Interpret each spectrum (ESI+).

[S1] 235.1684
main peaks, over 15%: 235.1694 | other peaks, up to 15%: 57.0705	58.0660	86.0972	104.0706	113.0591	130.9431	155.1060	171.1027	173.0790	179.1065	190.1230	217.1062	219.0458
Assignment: Mass differences fit C4H8 to 179.1065. Small ions: 86.0972 C5H12N+, 58.0660 C3H8N+, 57.0705 C4H9+. Eluted at 9.0 min. CE 30.

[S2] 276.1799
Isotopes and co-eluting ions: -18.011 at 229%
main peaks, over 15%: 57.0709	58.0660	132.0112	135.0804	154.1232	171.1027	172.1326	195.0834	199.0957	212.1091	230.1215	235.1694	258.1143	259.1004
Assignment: Composition C13H26NO5+; not identified further. This scan alone may not settle the call. Eluted at 9.0 min. CE 30.

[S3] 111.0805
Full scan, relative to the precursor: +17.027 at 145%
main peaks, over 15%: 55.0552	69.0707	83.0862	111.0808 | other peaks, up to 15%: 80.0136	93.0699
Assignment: Composition C7H11O+; not identified further. (p = 1.00). Eluted at 9.0 min. CE 30.
Assigned peaks: 111.0808 = C7H11O+ precursor; 93.0699 = C7H9+ loss of H2O; 83.0862 = C6H11+ loss of CO; 69.0707 = C5H9+ loss of C2H2O; 55.0552 = C4H7+ loss of C3H4O
Structure candidates, most likely first: 0.30 5-propyloxolan-2-one, CCCC1CCC(=O)O1 as [M+H-H2O]+; 0.03 2-Ethyl-5-methylfuran, CCc1ccc(C)o1 as [M+H]+; 0.67 other

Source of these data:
Organism or sample type: Homo sapiens
Mass spectrometer: Agilent 6545 QTOF
Run details: strain: MDA-MB-231; extract: 80% methanol; material: breast cancer cells; genotype: control (empty vector); chromatography: Reversed phase; Agilent InfityLab Poroshell 120 SB-C18 (100 x 2.1mm, 2.7um)
Project: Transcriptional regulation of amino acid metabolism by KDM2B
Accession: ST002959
